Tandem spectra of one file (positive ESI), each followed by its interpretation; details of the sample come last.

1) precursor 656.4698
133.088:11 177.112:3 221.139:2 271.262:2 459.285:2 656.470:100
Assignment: Ranked ion formulas (unconfirmed): C36H66NO9+ (100% of fragment height). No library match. RT = 530 s

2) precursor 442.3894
309.279:100[C20H37O2+ (C6H15NO2 lost)] 310.283:19 323.293:4 442.386:11[C26H52NO4+ (precursor)]
Assignment: Tentative composition C26H52NO4+. Another ion of the same compound would help confirm this. RT = 494 s

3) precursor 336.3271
95.049:4[C6H7O+] 95.087:3[C7H11+] 98.060:4[C5H8NO+] 105.069:2 109.100:3[C8H13+] 112.075:3[C6H10NO+] 119.086:2[C9H11+] 123.119:2[C9H15+] 126.092:2[C7H12NO+] 128.105:2 140.107:5[C8H14NO+ (C14H28 lost)] 152.105:2 154.123:6[C9H16NO+ (C13H26 lost)] 168.136:4 196.172:2 210.185:2[C13H24NO+ (C9H18 lost)] 212.236:3 263.235:5 280.264:15[C18H34NO+ (C4H8 lost)] 281.273:2 336.327:100[C22H42NO+ (precursor)]
Assignment: Likely the lipid FA 18:2 amide of isobutylamine (C22H41NO, [M+H]+). RT = 647 s

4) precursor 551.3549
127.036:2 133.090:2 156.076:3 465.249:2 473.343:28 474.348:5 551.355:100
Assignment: Tentative composition C29H52NaO8+. RT = 495 s

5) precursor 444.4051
311.295:100[C20H39O2+ (C6H15NO2 lost)] 312.298:21 313.303:4 444.405:10[C26H54NO4+ (precursor)]
Assignment: Tentative composition C26H54NO4+. RT = 526 s.
Candidates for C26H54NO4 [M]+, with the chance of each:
- CCCCCCCCCCCCCCCCCC(=O)OCC[N+](C)(C)CCOCCO (in silico) 11%
- none of these 89%

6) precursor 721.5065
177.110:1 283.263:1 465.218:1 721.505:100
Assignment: Tentative composition C36H74NaO12+. Another ion of the same compound would help confirm this. RT = 557 s

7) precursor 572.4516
133.089:2 215.129:75[C11H19O4+] 216.131:9 247.206:2 283.263:100[C18H35O2+] 284.267:15 285.267:3 455.334:4 569.260:4 572.452:18[C32H62NO7+ (precursor)]
Assignment: Tentative composition C32H62NO7+. RT = 492 s.
Candidates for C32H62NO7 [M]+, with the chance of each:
- CCCCCCCCCCCCCCCC(=O)OCC[N+](C)(CCO)CCOC(=O)CCCCCCCC(=O)O (in silico) 14%
- none of these 86%

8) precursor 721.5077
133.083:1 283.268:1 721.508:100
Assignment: Tentative composition C36H74NaO12+. Another ion of the same compound would help confirm this. RT = 558 s

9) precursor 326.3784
184.207:6[C12H26N+ (C10H22 lost)] 186.222:19[C12H28N+ (C10H20 lost)] 326.379:100[C22H48N+ (precursor)]
Assignment: Tentatively Didecyl-dimethylammonium, CCCCCCCCCC[N+](C)(C)CCCCCCCCCC or a related isomer (C22H48N, [M]+). Class: Organonitrogen compounds. A better scan would help confirm this. RT = 496 s.
Candidates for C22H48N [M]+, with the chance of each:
- Didecyl-dimethylammonium, CCCCCCCCCC[N+](C)(C)CCCCCCCCCC 63%
- none of these 37%

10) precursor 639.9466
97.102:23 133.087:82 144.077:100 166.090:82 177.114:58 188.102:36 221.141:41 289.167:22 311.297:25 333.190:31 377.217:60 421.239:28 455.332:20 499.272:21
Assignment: Small ions: 144.077 C5H10N3O2+, 97.102 C7H13+. No formula scored well. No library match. RT = 644 s

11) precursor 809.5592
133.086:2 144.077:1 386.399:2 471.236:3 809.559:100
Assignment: The ion is C40H82NaO14+. Another ion of the same compound would help confirm this. RT = 553 s

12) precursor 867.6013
133.087:3[C6H13O3+] 864.647:2 867.600:100[C43H88NaO15+ (precursor)]
Assignment: Tentatively CCCCCCCCCCCCCCCOCCOCCOCCOCCOCCOCCOCCOCCOCCOCCOCCOCCOCCOCCO or a related isomer (C43H88O15, [M+Na]+). A better scan would help confirm this. RT = 579 s.
Candidates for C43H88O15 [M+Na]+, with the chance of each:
- CCCCCCCCCCCCCCCOCCOCCOCCOCCOCCOCCOCCOCCOCCOCCOCCOCCOCCOCCO 52%
- none of these 48%

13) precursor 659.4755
133.086:12 144.078:7 155.097:3 166.089:7 177.112:8 188.104:5 210.119:4 221.134:3[C17H17+] 311.294:3[C20H39O2+] 377.215:4[C16H34NaO8+] 421.238:3 659.470:100[C34H68NaO10+ (precursor)]
Assignment: Tentative composition C34H68NaO10+. A better scan would help confirm this. RT = 641 s.
Candidates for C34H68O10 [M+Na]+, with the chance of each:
- CCCCCCCCCCCCCCCCCC(=O)OCCOCCOCCOCCOCCOCCOCCOCCO 36%
- none of these 64%

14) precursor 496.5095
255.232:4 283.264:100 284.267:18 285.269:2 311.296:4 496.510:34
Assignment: Ranked ion formulas (unconfirmed): C32H66NO2+ (76% of fragment height). The first would be C32H65NO2 as [M+H]+. Assuming C32H66NO2+: main product ions: 311.296 C20H39O2+, 283.264 C18H35O2+. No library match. RT = 640 s

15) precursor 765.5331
133.086:1[C6H13O3+] 762.584:1 765.531:100[C38H78NaO13+ (precursor)]
Assignment: Tentative composition C38H78NaO13+. Another ion of the same compound would help confirm this. RT = 556 s

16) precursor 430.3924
311.297:100[C20H39O2+ (C5H13NO2 lost)] 312.299:26 313.301:3 324.327:3 325.330:4 430.390:11[C25H52NO4+ (precursor)]
Assignment: Tentatively bis(2-hydroxyethyl)-methyl-(2-octadecanoyloxyethyl)azanium, CCCCCCCCCCCCCCCCCC(=O)OCC[N+](C)(CCO)CCO or a related isomer (C25H52NO4, [M]+). RT = 498 s.
Candidates, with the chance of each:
- bis(2-hydroxyethyl)-methyl-(2-octadecanoyloxyethyl)azanium, CCCCCCCCCCCCCCCCCC(=O)OCC[N+](C)(CCO)CCO as [M]+ 62%
- 2-(2-prop-2-enoxyethoxy)ethyl octadecanoate, C=CCOCCOCCOC(=O)CCCCCCCCCCCCCCCCC as [M+NH4]+ 4%
- 2-[2-[2-(methylamino)ethoxy]ethoxy]ethyl octadecanoate, CCCCCCCCCCCCCCCCCC(=O)OCCOCCOCCNC as [M+H]+ 3%
- none of these 31%

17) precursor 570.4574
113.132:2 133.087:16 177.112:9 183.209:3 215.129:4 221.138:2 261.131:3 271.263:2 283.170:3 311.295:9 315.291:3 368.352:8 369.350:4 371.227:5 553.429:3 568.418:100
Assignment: Ion C29H64NO9+, likely [M+NH4]+ of C29H60O9; structure open. Much of the strong signal is not assigned to this ion. RT = 535 s

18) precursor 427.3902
311.296:100[C20H39O2+ (C5H12N2O lost)] 312.297:3 324.327:100[C21H42NO+ (C4H9NO2 lost)] 325.330:22 326.334:2
Assignment: Tentatively carboxymethyl-dimethyl-[3-(octadecanoylamino)propyl]azanium, CCCCCCCCCCCCCCCCCC(=O)NCCC[N+](C)(C)CC(=O)[O-] or a related isomer (C25H50N2O3, [M+H]+). RT = 497 s.
Candidates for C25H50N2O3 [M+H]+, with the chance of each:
- carboxymethyl-dimethyl-[3-(octadecanoylamino)propyl]azanium, CCCCCCCCCCCCCCCCCC(=O)NCCC[N+](C)(C)CC(=O)[O-] 53%
- none of these 47%

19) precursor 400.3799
311.296:100[C20H39O2+ (C4H11NO lost)] 312.299:20 313.301:2 341.306:8[C21H41O3+ (C3H9N lost)] 400.379:20[C24H50NO3+ (precursor)]
Assignment: Tentatively 2-hydroxyethyl-dimethyl-(2-octadecanoyloxyethyl)azanium, CCCCCCCCCCCCCCCCCC(=O)OCC[N+](C)(C)CCO or a related isomer (C24H50NO3, [M]+). RT = 509 s.
Candidates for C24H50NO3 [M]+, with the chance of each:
- 2-hydroxyethyl-dimethyl-(2-octadecanoyloxyethyl)azanium, CCCCCCCCCCCCCCCCCC(=O)OCC[N+](C)(C)CCO 59%
- none of these 41%

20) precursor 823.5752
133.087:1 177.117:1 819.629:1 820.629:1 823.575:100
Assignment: Tentative composition C41H84NaO14+. Another ion of the same compound would help confirm this. RT = 582 s

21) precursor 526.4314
117.091:5[C6H13O2+] 127.150:6[C9H19+] 133.086:57 177.113:34 178.113:5 183.210:12[C13H27+] 184.213:5 195.124:5[C8H19O5+] 221.143:5 227.234:5 239.149:5[C10H23O6+] 271.263:9[C17H35O2+] 283.174:6[C12H27O7+] 315.289:6 327.202:25[C14H31O8+ (C13H29N lost)] 328.204:5 509.403:14[C27H57O8+ (NH3 lost)] 524.391:100
Assignment: Ion C27H60NO8+, likely [M+NH4]+ of C27H56O8; structure open. Class: Organooxygen compounds. RT = 537 s.
Candidates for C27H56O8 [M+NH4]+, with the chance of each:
- CCCCCCCCCCCCCOCCOCCOCCOCCOCCOCCOCCO 18%
- CC(C)CCCCCCCCCCOCCOCCOCCOCCOCCOCCOCCO 15%
- none of these 67%

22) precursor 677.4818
177.113:1[C8H17O4+] 283.265:1[C18H35O2+] 677.481:100[C34H70NaO11+ (precursor)]
Assignment: Tentatively CCCCCCCCCCCCCCOCCOCCOCCOCCOCCOCCOCCOCCOCCOCCO or a related isomer (C34H70O11, [M+Na]+). Class: Organooxygen compounds. Another ion of the same compound would help confirm this. RT = 559 s

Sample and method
Organism listed for the study: Homo sapiens
Acquired on: maXis
Health: asthma
Material: child mattress dust
Dataset: Mattress Dust
Accession: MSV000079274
